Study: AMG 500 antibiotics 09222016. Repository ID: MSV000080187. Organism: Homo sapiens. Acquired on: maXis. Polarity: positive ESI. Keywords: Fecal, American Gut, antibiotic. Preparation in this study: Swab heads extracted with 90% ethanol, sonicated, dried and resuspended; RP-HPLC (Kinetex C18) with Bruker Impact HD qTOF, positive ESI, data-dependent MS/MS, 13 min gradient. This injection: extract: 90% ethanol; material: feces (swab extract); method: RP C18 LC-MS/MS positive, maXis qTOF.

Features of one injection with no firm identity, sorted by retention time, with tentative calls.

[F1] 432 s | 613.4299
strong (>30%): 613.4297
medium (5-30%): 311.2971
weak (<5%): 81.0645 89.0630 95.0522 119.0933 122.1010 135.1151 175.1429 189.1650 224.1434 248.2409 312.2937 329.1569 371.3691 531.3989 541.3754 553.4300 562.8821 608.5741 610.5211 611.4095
[M+Na]+ of C32H62O9; a weak lead is CCCCCCCCCCCC(=O)OCCOCCOCCOCCOCCOCCOC(=O)CCCCCCC or something close to it. This ion alone may not settle the call.
Peak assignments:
  189.1650 C14H21+
  224.1434 C13H20O3+•
  311.2971 C20H39O2+
  613.4297 C32H62NaO9+ precursor

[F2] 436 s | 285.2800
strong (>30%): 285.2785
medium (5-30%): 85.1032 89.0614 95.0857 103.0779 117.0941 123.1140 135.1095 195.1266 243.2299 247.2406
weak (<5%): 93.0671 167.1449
Fragments with one fitting formula: 89.0614 C4H9O2+. Often a marker: 89.0614 (polyethylene glycol unit); isomers are possible. No confident formula. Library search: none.

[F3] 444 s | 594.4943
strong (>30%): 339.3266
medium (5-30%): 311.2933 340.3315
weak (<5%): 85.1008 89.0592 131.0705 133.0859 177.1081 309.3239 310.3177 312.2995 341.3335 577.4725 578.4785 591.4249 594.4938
Ion C32H68NO8+, likely [M+NH4]+ of C32H64O8; structure open. Much of the strong signal is not assigned to this ion.

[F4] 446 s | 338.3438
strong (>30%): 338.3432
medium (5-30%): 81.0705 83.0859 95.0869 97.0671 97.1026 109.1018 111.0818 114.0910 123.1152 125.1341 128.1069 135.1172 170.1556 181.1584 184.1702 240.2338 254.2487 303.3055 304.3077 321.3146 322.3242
Best ion formula, uncertain: C22H44NO+.
Peak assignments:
  81.0705 C6H9+
  83.0859 C6H11+
  95.0869 C7H11+
  97.1026 C7H13+
  109.1018 C8H13+
  111.0818 C7H11O+
  125.1341 C9H17+
  128.1069 C7H14NO+
  135.1172 C10H15+
  170.1556 C10H20NO+ (C12H24 lost)
  184.1702 C11H22NO+ (C11H22 lost)
  240.2338 C15H30NO+ (C7H14 lost)
  254.2487 C16H32NO+ (C6H12 lost)
  303.3055 C22H39+ (H2O + NH3 lost)
  338.3432 C22H44NO+ precursor

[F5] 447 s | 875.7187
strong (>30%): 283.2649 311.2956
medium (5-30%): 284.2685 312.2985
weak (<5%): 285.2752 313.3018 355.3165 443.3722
[M+H]+ of C50H98O11; a weak lead is CCCCCCCCCCCCCCCCCC(=O)OCCOCCOCCOCCOCCOCCOCCOCCOC(=O)CCCCCCCCCCCCCCC or something close to it.
Peak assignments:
  283.2649 C18H35O2+
  311.2956 C20H39O2+
Possible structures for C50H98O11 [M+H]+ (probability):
  CCCCCCCCCCCCCCCCCC(=O)OCCOCCOCCOCCOCCOCCOCCOCCOC(=O)CCCCCCCCCCCCCCC, p=0.40
  something else, p=0.60

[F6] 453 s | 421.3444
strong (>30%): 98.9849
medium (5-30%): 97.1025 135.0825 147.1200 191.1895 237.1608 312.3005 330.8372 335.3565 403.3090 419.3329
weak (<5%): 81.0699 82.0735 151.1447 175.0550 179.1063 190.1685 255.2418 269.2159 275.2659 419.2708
Best ion formula, uncertain: C23H50O4P+. Likely class: Organic phosphoric acids and derivatives.
Peak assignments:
  81.0699 C6H9+
  97.1025 C7H13+
  98.9849 H4O4P+
Possible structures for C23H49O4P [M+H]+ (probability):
  tricosyl dihydrogen phosphate, CCCCCCCCCCCCCCCCCCCCCCCOP(=O)(O)O, p=0.11
  bis(2-ethylhexyl) 2-methylhexyl phosphate, CCCCC(C)COP(=O)(OCC(CC)CCCC)OCC(CC)CCCC, p=0.07
  bis(2-ethylhexyl) heptyl phosphate, CCCCCCCOP(=O)(OCC(CC)CCCC)OCC(CC)CCCC, p=0.06
  CCCCCC(CC)COP(=O)(OCC(CC)CC)OCC(CC)CCCC (in silico), p=0.04
  something else, p=0.72

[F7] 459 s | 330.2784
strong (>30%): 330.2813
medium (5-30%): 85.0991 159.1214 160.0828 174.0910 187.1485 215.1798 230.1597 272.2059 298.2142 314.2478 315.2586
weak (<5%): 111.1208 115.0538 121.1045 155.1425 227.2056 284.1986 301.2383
Best ion formula, uncertain: C22H36NO+. This scan alone may not settle the call.

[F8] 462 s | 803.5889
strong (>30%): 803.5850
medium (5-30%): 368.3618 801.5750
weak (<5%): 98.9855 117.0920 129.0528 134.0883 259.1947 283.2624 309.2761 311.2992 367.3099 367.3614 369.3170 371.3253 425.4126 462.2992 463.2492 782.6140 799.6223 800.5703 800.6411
No confident formula. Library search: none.

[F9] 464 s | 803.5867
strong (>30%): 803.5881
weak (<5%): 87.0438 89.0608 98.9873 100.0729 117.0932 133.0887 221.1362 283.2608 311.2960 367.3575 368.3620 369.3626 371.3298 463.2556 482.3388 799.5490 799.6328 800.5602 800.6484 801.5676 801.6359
Fragments with one fitting formula: 89.0608 C4H9O2+, 87.0438 C4H7O2+. Often a marker: 89.0608 (polyethylene glycol unit); isomers are possible. No confident formula. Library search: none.

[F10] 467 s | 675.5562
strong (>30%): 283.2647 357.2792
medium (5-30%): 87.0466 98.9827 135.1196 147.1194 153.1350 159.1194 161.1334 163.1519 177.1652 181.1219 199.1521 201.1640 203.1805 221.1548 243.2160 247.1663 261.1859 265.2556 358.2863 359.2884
Best ion formula, uncertain: C42H75O6+.
Peak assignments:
  161.1334 C12H17+
  177.1652 C13H21+
  201.1640 C15H21+
  203.1805 C15H23+
  221.1548 C14H21O2+
  261.1859 C17H25O2+
  265.2556 C18H33O+
  283.2647 C18H35O2+
  357.2792 C24H37O2+

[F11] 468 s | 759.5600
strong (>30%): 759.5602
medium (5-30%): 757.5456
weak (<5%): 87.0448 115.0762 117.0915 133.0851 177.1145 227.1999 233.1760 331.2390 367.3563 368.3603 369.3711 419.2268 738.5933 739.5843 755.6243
The ion is C40H80NaO11+. This ion alone may not settle the call.

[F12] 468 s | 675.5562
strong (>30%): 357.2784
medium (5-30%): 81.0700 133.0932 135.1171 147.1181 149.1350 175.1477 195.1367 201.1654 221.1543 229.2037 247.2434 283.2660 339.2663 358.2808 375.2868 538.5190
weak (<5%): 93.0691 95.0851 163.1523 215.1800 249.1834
Best ion formula, uncertain: C42H75O6+. This scan alone may not settle the call.

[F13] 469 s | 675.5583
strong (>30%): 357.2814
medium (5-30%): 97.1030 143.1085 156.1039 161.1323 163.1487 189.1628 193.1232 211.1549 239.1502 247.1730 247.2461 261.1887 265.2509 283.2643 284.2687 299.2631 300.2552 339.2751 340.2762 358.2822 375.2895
Best ion formula, uncertain: C42H75O6+. This scan alone may not settle the call.
Peak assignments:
  143.1085 C8H15O2+
  163.1487 C12H19+
  193.1232 C12H17O2+
  239.1502 C10H23O6+
  283.2643 C18H35O2+
  357.2814 C24H37O2+

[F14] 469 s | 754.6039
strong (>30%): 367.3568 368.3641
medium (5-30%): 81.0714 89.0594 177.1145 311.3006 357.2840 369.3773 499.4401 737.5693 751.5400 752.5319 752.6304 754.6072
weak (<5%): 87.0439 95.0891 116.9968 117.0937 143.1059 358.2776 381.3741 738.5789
The ion is C40H84NO11+. This scan alone may not settle the call.

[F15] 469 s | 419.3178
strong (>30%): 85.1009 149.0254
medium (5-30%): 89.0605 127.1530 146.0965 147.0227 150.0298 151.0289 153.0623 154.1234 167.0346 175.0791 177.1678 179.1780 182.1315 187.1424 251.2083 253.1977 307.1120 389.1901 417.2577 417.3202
Ion C26H43O4+, likely [M+H]+ of C26H42O4; structure open. Likely class: Benzene and substituted derivatives. This scan alone may not settle the call.
Peak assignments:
  85.1009 C6H13+
  149.0254 C8H5O3+
  167.0346 C8H7O4+
Possible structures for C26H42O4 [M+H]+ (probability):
  Diisononyl phthalate, CC(C)CCCCCCOC(=O)c1ccccc1C(=O)OCCCCCCC(C)C, p=0.14
  bis(2-ethylheptyl) benzene-1,2-dicarboxylate, CCCCCC(CC)COC(=O)c1ccccc1C(=O)OCC(CC)CCCCC, p=0.04
  Octyl decyl phthalate, CCCCCCCCCCOC(=O)c1ccccc1C(=O)OCCCCCCCC, p=0.03
  bis(3,4,4-trimethylhexyl) benzene-1,2-dicarboxylate, CCC(C)(C)C(C)CCOC(=O)c1ccccc1C(=O)OCCC(C)C(C)(C)CC, p=0.03
  something else, p=0.76

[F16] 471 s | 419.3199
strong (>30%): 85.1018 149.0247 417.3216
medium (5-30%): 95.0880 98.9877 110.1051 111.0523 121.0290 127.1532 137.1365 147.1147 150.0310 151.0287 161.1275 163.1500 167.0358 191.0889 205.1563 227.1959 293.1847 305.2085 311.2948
Fragments with one fitting formula: 163.1500 C12H19+, 85.1018 C6H13+. No confident formula. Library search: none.

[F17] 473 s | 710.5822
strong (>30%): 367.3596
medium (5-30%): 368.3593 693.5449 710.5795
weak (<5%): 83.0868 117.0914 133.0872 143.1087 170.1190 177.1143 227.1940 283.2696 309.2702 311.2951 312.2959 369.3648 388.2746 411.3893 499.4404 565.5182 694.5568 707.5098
[M+NH4]+ of C38H76O10; a weak lead is CCCCCCCCCCCCCCCCCCCCCC(=O)OCCOCCOCCOCCOCCOCCOCCOCCO or something close to it. Likely class: Fatty Acyls.
Peak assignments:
  367.3596 C24H47O2+
  710.5795 C38H80NO10+ precursor
Possible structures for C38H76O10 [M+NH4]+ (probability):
  CCCCCCCCCCCCCCCCCCCCCC(=O)OCCOCCOCCOCCOCCOCCOCCOCCO, p=0.65
  something else, p=0.35

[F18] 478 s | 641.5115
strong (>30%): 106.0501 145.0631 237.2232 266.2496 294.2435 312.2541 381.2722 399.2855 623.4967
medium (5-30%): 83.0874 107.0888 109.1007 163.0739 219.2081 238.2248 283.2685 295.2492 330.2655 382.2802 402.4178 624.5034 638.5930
Ion C36H69N2O7+, likely [M+H]+ of C36H68N2O7; structure open. Likely class: Carboxylic acids and derivatives. This scan alone may not settle the call.
Peak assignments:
  106.0501 C3H8NO3+
  219.2081 C11H27N2O2+
  237.2232 C16H29O+
  266.2496 C17H32NO+
  294.2435 C18H32NO2+
  312.2541 C18H34NO3+
  330.2655 C18H36NO4+
  382.2802 C18H40NO7+
Possible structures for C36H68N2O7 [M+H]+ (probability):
  NAGlySer 15:0/16:0, CCCCCCCCCCCCCCC(=O)OC(CCCCCCCC)CCCCCCC(=O)NCC(=O)NC(CO)C(=O)O, p=0.19
  CC(C)CCCCCCCCCCCC(=O)OC(CCCCCCCCCCC(C)C)CC(=O)NCC(=O)NC(CO)C(=O)O, p=0.17
  Topostin D (D640), CCCCCCCCCCCCCC(CC(=O)NCC(=O)NC(CO)C(=O)O)OC(=O)CCCCCCCCCCCC(C)C, p=0.05
  CCCCCCCCCCCCCC(=O)OC(CCCCCCCC)CCCCCCCC(=O)NCC(=O)NC(CO)C(=O)O, p=0.03
  something else, p=0.56

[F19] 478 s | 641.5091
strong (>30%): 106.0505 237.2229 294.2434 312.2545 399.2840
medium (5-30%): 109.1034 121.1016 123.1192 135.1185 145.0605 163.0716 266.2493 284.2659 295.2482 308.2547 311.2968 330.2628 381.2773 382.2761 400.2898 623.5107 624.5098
Ion C36H69N2O7+, likely [M+H]+ of C36H68N2O7; structure open. Likely class: Carboxylic acids and derivatives.
Peak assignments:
  106.0505 C3H8NO3+
  121.1016 C9H13+
  135.1185 C10H15+
  163.0716 C5H11N2O4+
  237.2229 C16H29O+
  266.2493 C17H32NO+
  294.2434 C18H32NO2+
  311.2968 C20H39O2+
  312.2545 C18H34NO3+
  381.2773 C21H37N2O4+
  382.2761 C22H38O5+•
  624.5098 C36H68N2O6+•
Possible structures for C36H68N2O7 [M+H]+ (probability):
  Topostin D (D640), CCCCCCCCCCCCCC(CC(=O)NCC(=O)NC(CO)C(=O)O)OC(=O)CCCCCCCCCCCC(C)C, p=0.14
  CC(C)CCCCCCCCCCCC(=O)OC(CCCCCCCCCCC(C)C)CC(=O)NCC(=O)NC(CO)C(=O)O, p=0.14
  NAGlySer 15:0/16:0, CCCCCCCCCCCCCCC(=O)OC(CCCCCCCC)CCCCCCC(=O)NCC(=O)NC(CO)C(=O)O, p=0.04
  something else, p=0.68

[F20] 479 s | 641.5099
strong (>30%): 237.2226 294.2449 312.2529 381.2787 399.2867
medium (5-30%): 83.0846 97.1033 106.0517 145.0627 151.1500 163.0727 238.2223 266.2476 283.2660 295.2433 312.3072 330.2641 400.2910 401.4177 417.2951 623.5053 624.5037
Ion C36H69N2O7+, likely [M+H]+ of C36H68N2O7; structure open. Likely class: Carboxylic acids and derivatives.
Peak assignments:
  106.0517 C3H8NO3+
  145.0627 C5H9N2O3+
  151.1500 C11H19+
  163.0727 C5H11N2O4+
  237.2226 C16H29O+
  283.2660 C18H35O2+
  294.2449 C18H32NO2+
  295.2433 C22H31+
  330.2641 C18H36NO4+
  381.2787 C21H37N2O4+
  399.2867 C21H39N2O5+
  401.4177 C29H53+
  623.5053 C36H67N2O6+ (H2O lost)
Possible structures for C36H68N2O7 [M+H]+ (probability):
  Topostin D (D640), CCCCCCCCCCCCCC(CC(=O)NCC(=O)NC(CO)C(=O)O)OC(=O)CCCCCCCCCCCC(C)C, p=0.14
  CC(C)CCCCCCCCCCCC(=O)OC(CCCCCCCCCCC(C)C)CC(=O)NCC(=O)NC(CO)C(=O)O, p=0.14
  NAGlySer 15:0/16:0, CCCCCCCCCCCCCCC(=O)OC(CCCCCCCC)CCCCCCC(=O)NCC(=O)NC(CO)C(=O)O, p=0.04
  something else, p=0.68

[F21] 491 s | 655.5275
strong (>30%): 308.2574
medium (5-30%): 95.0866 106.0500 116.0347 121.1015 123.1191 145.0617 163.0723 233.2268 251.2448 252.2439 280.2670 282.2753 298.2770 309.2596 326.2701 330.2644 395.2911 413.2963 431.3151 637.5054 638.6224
The ion is C37H71N2O7+.

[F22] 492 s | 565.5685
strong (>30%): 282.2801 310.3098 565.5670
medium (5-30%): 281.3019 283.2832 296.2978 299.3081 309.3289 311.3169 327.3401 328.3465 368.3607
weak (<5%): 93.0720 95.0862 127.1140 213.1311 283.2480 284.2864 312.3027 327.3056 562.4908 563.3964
Likely N-[2-(hexadecanoylamino)ethyl]octadecanamide, CCCCCCCCCCCCCCCCCC(=O)NCCNC(=O)CCCCCCCCCCCCCCC or a close isomer (C36H72N2O2, [M+H]+). Likely class: Fatty Acyls. This scan alone may not settle the call.
Peak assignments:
  95.0862 C7H11+
  282.2801 C18H36NO+
  296.2978 C19H38NO+
  299.3081 C18H39N2O+
  309.3289 C20H41N2+
  327.3401 C20H43N2O+
  565.5670 C36H73N2O2+ precursor
Possible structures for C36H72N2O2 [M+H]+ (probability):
  N-[2-(hexadecanoylamino)ethyl]octadecanamide, CCCCCCCCCCCCCCCCCC(=O)NCCNC(=O)CCCCCCCCCCCCCCC, p=0.72
  something else, p=0.28
